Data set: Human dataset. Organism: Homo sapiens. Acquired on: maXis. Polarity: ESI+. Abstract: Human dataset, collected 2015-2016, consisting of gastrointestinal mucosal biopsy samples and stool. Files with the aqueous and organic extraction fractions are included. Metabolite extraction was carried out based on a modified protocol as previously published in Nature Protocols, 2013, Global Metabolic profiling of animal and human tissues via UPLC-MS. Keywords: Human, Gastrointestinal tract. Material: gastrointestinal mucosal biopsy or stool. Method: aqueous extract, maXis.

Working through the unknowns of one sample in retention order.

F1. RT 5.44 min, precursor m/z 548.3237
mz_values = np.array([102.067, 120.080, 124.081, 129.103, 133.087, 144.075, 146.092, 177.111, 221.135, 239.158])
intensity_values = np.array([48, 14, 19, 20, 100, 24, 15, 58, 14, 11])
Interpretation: By mass alone: 144.075 C5H10N3O2+.

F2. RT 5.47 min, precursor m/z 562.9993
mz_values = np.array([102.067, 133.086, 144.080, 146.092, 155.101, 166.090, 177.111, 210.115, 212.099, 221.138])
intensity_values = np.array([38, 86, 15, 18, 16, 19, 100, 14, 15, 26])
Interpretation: By mass alone: 146.092 C5H12N3O2+, 144.080 C10H10N+, 133.086 C6H13O3+.

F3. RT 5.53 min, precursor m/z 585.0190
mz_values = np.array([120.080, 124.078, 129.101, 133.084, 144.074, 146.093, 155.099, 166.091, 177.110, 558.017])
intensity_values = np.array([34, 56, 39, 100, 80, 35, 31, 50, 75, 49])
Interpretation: Not annotated.

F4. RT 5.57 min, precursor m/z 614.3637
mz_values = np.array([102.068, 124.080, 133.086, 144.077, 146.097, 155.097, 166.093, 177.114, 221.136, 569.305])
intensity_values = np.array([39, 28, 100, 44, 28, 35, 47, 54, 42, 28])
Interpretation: Losses from the precursor: C2H7N to 569.305. By mass alone: 146.097 C10H12N+, 133.086 C6H13O3+.

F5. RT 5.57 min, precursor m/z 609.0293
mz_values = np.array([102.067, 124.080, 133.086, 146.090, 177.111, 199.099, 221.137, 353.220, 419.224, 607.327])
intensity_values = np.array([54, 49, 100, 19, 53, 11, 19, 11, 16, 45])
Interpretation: By mass alone: 133.086 C6H13O3+.

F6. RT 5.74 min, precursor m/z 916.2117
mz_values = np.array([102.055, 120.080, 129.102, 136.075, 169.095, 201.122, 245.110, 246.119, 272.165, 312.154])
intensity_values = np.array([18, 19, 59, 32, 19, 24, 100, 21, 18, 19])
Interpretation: By mass alone: 102.055 C4H8NO2+.

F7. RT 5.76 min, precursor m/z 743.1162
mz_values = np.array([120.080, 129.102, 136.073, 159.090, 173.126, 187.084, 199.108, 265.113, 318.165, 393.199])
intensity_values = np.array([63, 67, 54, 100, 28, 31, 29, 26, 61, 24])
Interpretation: By mass alone: 159.090 C10H11N2+.

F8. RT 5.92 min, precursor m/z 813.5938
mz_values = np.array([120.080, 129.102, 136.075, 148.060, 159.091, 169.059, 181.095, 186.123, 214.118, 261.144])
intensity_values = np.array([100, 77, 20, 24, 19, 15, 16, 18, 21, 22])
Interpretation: By mass alone: 159.091 C10H11N2+.

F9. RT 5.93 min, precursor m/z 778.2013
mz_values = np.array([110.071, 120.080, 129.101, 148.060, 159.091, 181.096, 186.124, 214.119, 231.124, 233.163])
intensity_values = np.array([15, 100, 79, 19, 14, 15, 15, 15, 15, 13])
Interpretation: By mass alone: 159.091 C10H11N2+.

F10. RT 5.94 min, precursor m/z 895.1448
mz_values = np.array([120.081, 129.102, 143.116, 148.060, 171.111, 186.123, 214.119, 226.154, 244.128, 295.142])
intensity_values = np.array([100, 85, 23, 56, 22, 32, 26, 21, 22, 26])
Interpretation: Not annotated.

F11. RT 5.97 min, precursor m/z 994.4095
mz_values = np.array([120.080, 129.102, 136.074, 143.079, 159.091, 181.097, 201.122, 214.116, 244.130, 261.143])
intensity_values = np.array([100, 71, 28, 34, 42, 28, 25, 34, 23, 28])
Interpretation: By mass alone: 159.091 C10H11N2+.

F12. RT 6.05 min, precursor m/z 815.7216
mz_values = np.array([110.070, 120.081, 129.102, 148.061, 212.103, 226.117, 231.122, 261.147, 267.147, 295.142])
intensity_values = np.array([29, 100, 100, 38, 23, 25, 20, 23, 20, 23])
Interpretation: By mass alone: 110.070 C5H8N3+.

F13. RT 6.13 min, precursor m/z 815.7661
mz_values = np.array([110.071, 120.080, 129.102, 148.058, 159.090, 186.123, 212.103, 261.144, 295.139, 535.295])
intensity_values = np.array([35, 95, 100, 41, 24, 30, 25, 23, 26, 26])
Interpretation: By mass alone: 159.090 C10H11N2+, 110.071 C5H8N3+.

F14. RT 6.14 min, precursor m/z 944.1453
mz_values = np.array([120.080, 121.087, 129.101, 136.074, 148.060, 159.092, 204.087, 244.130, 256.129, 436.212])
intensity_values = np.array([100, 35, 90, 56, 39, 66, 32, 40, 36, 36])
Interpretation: Not annotated.

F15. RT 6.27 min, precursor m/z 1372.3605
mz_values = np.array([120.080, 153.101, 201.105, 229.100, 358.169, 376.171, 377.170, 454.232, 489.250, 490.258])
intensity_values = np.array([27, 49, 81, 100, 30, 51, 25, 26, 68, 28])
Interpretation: Unassigned.

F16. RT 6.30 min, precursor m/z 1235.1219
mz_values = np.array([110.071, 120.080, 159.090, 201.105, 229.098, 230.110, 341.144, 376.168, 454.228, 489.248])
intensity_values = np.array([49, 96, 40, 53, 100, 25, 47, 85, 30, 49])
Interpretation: By mass alone: 159.090 C10H11N2+.

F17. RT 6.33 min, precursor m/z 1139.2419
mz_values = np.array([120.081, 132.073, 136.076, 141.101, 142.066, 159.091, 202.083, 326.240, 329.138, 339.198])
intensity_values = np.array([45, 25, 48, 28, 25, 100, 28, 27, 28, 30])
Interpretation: By mass alone: 159.091 C10H11N2+.

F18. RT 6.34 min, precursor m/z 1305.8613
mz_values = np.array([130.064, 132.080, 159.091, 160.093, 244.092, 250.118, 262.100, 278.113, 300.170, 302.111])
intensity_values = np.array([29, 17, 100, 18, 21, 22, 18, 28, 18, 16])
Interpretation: By mass alone: 159.091 C10H11N2+, 132.080 C9H10N+, 130.064 C9H8N+.

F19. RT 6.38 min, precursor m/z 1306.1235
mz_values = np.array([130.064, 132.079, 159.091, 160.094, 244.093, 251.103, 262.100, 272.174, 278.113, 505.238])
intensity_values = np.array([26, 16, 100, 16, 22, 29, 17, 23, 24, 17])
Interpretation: By mass alone: 159.091 C10H11N2+, 130.064 C9H8N+.

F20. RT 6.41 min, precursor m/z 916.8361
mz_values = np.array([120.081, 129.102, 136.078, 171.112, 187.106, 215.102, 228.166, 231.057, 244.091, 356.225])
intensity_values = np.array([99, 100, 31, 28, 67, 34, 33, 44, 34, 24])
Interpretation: Unknown.

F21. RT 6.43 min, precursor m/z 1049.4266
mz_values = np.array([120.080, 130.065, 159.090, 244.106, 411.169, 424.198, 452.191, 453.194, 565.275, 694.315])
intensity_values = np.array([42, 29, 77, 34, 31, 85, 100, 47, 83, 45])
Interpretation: By mass alone: 159.090 C10H11N2+, 130.065 C9H8N+.

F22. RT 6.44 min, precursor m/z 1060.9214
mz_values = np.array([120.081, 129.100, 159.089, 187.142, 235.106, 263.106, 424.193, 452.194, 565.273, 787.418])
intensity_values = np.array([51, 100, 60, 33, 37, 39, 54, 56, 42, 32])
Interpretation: Best ion formula, uncertain: C69H122NO6+.

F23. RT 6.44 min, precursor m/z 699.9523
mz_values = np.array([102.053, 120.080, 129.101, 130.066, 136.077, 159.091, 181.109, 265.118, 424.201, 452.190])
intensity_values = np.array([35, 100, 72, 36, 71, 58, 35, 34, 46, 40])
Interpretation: By mass alone: 159.091 C10H11N2+.

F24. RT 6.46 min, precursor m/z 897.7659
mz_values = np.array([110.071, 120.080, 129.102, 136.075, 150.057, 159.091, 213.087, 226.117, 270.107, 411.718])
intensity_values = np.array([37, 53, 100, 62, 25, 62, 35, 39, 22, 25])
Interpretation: By mass alone: 159.091 C10H11N2+, 136.075 C8H10NO+.

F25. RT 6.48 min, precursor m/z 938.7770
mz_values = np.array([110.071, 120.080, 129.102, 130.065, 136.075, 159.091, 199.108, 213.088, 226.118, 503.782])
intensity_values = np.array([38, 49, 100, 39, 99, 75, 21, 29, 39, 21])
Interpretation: By mass alone: 130.065 C9H8N+.

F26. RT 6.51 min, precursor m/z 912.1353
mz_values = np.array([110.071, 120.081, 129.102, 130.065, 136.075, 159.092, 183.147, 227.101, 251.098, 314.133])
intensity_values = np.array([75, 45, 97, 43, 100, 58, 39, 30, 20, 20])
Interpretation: By mass alone: 130.065 C9H8N+.

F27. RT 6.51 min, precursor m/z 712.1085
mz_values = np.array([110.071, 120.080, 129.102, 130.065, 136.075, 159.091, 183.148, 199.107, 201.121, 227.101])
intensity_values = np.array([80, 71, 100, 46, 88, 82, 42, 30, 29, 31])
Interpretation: By mass alone: 159.091 C10H11N2+, 130.065 C9H8N+.

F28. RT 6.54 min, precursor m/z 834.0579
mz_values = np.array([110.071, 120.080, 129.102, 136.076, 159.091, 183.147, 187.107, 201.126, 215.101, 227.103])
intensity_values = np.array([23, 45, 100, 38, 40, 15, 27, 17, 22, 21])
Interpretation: By mass alone: 159.091 C10H11N2+, 136.076 C8H10NO+, 110.071 C5H8N3+.

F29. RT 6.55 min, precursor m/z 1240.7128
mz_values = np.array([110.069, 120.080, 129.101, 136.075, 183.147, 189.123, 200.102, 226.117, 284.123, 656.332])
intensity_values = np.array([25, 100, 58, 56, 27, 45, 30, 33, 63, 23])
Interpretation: Unknown.

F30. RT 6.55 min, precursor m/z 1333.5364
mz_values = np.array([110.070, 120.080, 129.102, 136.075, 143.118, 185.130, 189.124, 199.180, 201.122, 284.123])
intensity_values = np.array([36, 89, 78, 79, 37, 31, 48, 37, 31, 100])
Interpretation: By mass alone: 110.070 C5H8N3+.
